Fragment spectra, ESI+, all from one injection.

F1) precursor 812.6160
50-100%: m/z 184.050
4-15%: m/z 185.037 [C8H10O3P+] 752.574 [C44H81O7P+•] 753.555 812.617 [C46H87NO8P+ (precursor)]
0-4%: m/z 671.559 751.645
Result: Best ion formula, uncertain: C46H87NO8P+. This ion alone may not settle the call. Eluted at 21.1 min.

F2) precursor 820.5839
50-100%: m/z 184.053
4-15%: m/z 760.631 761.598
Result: Best ion formula, uncertain: C47H83NO8P+. Eluted at 19.3 min.

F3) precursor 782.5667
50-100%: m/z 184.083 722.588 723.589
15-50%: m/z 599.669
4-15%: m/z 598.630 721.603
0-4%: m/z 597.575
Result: Best ion formula, uncertain: C44H81NO8P+. Eluted at 19.0 min.

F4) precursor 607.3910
50-100%: m/z 495.266 [C30H40O4P+]
15-50%: m/z 439.204 [C26H32O4P+] 551.330 [C34H48O4P+]
0-4%: m/z 383.141
Result: Ion C38H56O4P+, likely [M+H]+ of C38H55O4P; structure open. Class: Organic phosphoric acids and derivatives. Eluted at 21.2 min.
Possible structures for C38H55O4P [M+H]+ (probability): CC(C)(C)c1ccc(OP(=O)(Oc2ccc(C(C)(C)C)cc2C(C)(C)C)Oc2ccc(C(C)(C)C)cc2C(C)(C)C)cc1 (in silico) (16%); (2-tert-butylphenyl) bis(2,4-ditert-butylphenyl) phosphate, CC(C)(C)c1ccc(OP(=O)(Oc2ccccc2C(C)(C)C)Oc2ccc(C(C)(C)C)cc2C(C)(C)C)c(C(C)(C)C)c1 (4%); something else (80%)

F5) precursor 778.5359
50-100%: m/z 146.982 [C2H5NaO4P+] 595.471
15-50%: m/z 573.489 719.464 [C39H69NaO8P+]
4-15%: m/z 184.074 313.274 [C19H37O3+] 463.223 [C23H37NaO6P+] 778.538 [C42H78NNaO8P+ (precursor)]
0-4%: m/z 441.238 596.478
Result: Best ion formula, uncertain: C42H78NNaO8P+. Class: Glycerophospholipids. Eluted at 17.9 min.

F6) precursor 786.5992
50-100%: m/z 184.028 [C8H9O3P+•]
15-50%: m/z 726.558 [C42H79O7P+•]
4-15%: m/z 725.550 [C42H78O7P+] 727.594
0-4%: m/z 602.657
Result: Best ion formula, uncertain: C44H85NO8P+. Eluted at 20.5 min.

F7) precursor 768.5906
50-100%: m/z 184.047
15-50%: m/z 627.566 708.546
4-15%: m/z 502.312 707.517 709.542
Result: Best ion formula, uncertain: C44H83NO7P+. A better scan would help confirm this. Some main peaks are unassigned, so the spectrum may be mixed. Eluted at 20.2 min.

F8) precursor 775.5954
50-100%: m/z 146.982 592.530 [C37H70NO4+]
15-50%: m/z 570.549 593.534 716.523 [C39H75NO8P+]
4-15%: m/z 474.298 [C24H45NO6P+] 571.552 717.528 775.597 [C42H84N2O8P+ (precursor)]
0-4%: m/z 184.074
Result: Best ion formula, uncertain: C42H84N2O8P+. A better scan would help confirm this. Eluted at 19.3 min.

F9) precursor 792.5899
50-100%: m/z 184.052
15-50%: m/z 732.604
4-15%: m/z 526.391 [C33H52NO4+] 651.625 731.693 733.612
0-4%: m/z 506.411 552.386
Result: Best ion formula, uncertain: C46H83NO7P+. Class: Glycerophospholipids. Eluted at 19.9 min.

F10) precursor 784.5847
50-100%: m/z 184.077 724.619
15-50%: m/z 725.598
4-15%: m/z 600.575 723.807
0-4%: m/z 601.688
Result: Best ion formula, uncertain: C44H83NO8P+. A better scan would help confirm this. Eluted at 20.3 min.

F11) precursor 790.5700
50-100%: m/z 731.501 [C41H73NaO7P+]
15-50%: m/z 146.982 [C2H5NaO4P+] 585.526 [C39H69O3+] 607.508 732.505
4-15%: m/z 586.529 608.511 790.575 [C44H82NNaO7P+ (precursor)]
Result: Ion C44H82NNaO7P+, likely [M+Na]+ of C44H82NO7P; structure open. Class: Glycerophospholipids. Eluted at 19.9 min.

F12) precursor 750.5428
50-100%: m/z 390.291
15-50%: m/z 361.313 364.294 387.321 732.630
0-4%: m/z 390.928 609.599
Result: Best ion formula, uncertain: C43H77NO7P+. A better scan would help confirm this. Eluted at 20.4 min.

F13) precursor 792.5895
50-100%: m/z 184.052
15-50%: m/z 732.562 733.537 [C43H76NO6P+•]
4-15%: m/z 651.555
Result: Best ion formula, uncertain: C46H83NO7P+. A better scan would help confirm this. Eluted at 19.5 min.

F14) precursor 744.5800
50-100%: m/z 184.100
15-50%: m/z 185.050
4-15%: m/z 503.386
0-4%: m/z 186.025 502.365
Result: Best ion formula, uncertain: C42H81NO7P+. What was isolated is the M+2 isotope of that ion. Eluted at 19.9 min.

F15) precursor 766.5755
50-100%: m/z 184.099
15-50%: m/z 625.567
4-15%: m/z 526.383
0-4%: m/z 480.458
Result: Best ion formula, uncertain: C44H81NO7P+. A better scan would help confirm this. Some main peaks are unassigned, so the spectrum may be mixed. Eluted at 19.6 min.

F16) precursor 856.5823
50-100%: m/z 673.517
15-50%: m/z 146.982 [C2H5NaO4P+] 651.536
4-15%: m/z 513.239 [C27H39NaO6P+] 797.511 [C45H75NaO8P+]
0-4%: m/z 469.270
Result: Tentatively the lipid PC 40:6 (C48H84NO8P, [M+Na]+). Eluted at 20.3 min.

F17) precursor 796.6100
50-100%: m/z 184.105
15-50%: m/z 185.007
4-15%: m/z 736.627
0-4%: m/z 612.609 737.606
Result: Best ion formula, uncertain: C46H85NO7P+. What was isolated is the M+2 isotope of that ion. Eluted at 20.1 min.

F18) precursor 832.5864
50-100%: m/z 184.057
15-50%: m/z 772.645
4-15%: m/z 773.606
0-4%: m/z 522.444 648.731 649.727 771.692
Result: Best ion formula, uncertain: C48H83NO8P+. A better scan would help confirm this. Eluted at 18.8 min.

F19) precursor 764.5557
50-100%: m/z 184.061 [C8H10NO4+]
15-50%: m/z 623.571
4-15%: m/z 524.395 734.400
0-4%: m/z 480.457 584.653
Result: Best ion formula, uncertain: C44H79NO7P+. A better scan would help confirm this. Eluted at 18.4 min.

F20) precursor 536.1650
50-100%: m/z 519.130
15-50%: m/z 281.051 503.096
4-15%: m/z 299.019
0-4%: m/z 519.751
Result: Likely siloxane background ion. A better scan would help confirm this. Eluted at 18.7 min.

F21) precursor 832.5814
50-100%: m/z 649.518
15-50%: m/z 146.982 [C2H5NaO4P+] 773.510 [C43H75NaO8P+]
4-15%: m/z 341.306 [C21H41O3+] 489.238 [C25H39NaO6P+] 627.536 832.584 [C46H84NNaO8P+ (precursor)]
Result: Tentatively the lipid PC 38:4 (C46H84NO8P, [M+Na]+). Eluted at 20.8 min.

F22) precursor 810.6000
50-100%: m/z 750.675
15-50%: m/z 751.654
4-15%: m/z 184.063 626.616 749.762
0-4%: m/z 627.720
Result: Ion formula C46H85NO8P+; adduct and structure open. Some main peaks are unassigned, so the spectrum may be mixed. Eluted at 20.9 min.

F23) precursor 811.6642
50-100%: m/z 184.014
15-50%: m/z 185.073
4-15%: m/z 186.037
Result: Tentatively the lipid SM 42:3;O2 (C47H91N2O6P, [M+H]+). A better scan would help confirm this. Eluted at 19.4 min.

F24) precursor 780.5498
50-100%: m/z 146.982 [C2H5NaO4P+] 597.487
15-50%: m/z 575.505 [C37H67O4+] 721.480 [C39H71NaO8P+]
4-15%: m/z 184.074 465.239 [C23H39NaO6P+] 780.554 [C42H80NNaO8P+ (precursor)]
0-4%: m/z 239.238 263.236
Result: Ion C42H80NNaO8P+, likely [M+Na]+ of C42H80NO8P; structure open. Class: Glycerophospholipids. Eluted at 19.1 min.

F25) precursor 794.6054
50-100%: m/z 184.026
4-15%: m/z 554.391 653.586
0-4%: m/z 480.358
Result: Best ion formula, uncertain: C46H85NO7P+. Eluted at 21.0 min.

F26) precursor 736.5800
50-100%: m/z 184.074 [C5H15NO4P+]
15-50%: m/z 185.077
4-15%: m/z 186.078
0-4%: m/z 125.000
Result: Tentatively the lipid PC O-32:0;O (C40H82NO8P, [M+H]+). Eluted at 20.2 min.

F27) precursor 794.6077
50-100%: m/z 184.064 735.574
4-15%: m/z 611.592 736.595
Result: Best ion formula, uncertain: C46H85NO7P+. A better scan would help confirm this. Eluted at 20.0 min.

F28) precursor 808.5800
50-100%: m/z 146.982 [C2H5NaO4P+] 625.517 749.510 [C41H75NaO8P+]
15-50%: m/z 603.536 808.585 [C44H84NNaO8P+ (precursor)]
4-15%: m/z 184.074
0-4%: m/z 465.238
Result: Best ion formula, uncertain: C44H84NNaO8P+. Class: Glycerophospholipids. Eluted at 21.0 min.

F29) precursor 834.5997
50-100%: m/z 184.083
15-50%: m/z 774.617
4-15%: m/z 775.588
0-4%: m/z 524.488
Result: Best ion formula, uncertain: C48H85NO8P+. A better scan would help confirm this. Eluted at 20.2 min.

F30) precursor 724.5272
50-100%: m/z 364.261 [C18H39NO4P+]
15-50%: m/z 361.297 706.534
0-4%: m/z 583.506 599.551 600.490
Result: Best ion formula, uncertain: C41H75NO7P+. Class: Glycerophospholipids. Eluted at 20.3 min.

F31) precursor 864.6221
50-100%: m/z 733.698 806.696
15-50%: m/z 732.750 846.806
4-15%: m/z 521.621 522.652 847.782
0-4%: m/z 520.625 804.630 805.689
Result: Best ion formula, uncertain: C46H88NO13+. What was isolated is the M+2 isotope of that ion. Eluted at 18.4 min.

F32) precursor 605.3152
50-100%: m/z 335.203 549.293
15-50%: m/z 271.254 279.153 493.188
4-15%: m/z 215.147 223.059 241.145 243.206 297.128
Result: Ion formula C33H51O6P2+; adduct and structure open. A better scan would help confirm this. Eluted at 20.4 min.

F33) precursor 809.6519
50-100%: m/z 184.074 [C5H15NO4P+] 749.572 [C44H80NO6P+•] 750.544
4-15%: m/z 625.559 626.552 [C41H72NO3+] 791.641 [C47H88N2O5P+]
Result: Tentatively the lipid SM 42:4;O2 (C47H89N2O6P, [M+H]+). A better scan would help confirm this. Eluted at 21.1 min.

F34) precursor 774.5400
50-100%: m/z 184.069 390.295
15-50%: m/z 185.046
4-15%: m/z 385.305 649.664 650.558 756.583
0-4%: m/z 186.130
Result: Best ion formula, uncertain: C45H77NO7P+. Eluted at 19.9 min.

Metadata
Sample origin: Homo sapiens
MS platform: LTQ Velos ETD
Study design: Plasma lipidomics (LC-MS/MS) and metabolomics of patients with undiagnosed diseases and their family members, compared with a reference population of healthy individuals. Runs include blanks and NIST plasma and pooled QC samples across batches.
Method: LC-MS/MS lipidomics, positive mode
Material: blood plasma
Data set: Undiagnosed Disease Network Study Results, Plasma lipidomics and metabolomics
